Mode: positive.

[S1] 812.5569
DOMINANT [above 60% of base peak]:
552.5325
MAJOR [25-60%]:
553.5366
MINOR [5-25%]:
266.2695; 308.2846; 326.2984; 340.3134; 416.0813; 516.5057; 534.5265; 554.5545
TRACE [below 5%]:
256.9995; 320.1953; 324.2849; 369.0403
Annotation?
Fragment formulas: 552.5325 C35H70NO3+, 534.5265 C35H68NO2+. Tentatively the lipid SHexCer 35:0;O3 (C41H81NO12S, [M+H]+). Retention time: 434 s.

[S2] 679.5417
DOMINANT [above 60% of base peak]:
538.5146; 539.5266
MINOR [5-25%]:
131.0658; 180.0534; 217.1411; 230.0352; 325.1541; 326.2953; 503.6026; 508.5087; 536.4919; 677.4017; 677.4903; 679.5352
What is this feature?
Tentative composition C36H76N2O7P+. Retention time: 459 s.

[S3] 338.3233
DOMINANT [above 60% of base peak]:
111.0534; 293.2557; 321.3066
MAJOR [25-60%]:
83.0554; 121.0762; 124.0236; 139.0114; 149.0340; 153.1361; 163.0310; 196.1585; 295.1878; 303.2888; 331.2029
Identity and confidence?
Low-mass fragments fit 121.0762 C7H9N2+. Retention time: 448 s.

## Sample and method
MS platform: maXis
Run type: blank
Study: 20200205 FecalKit LCMS Evaluation
Keywords: fecal, swabs
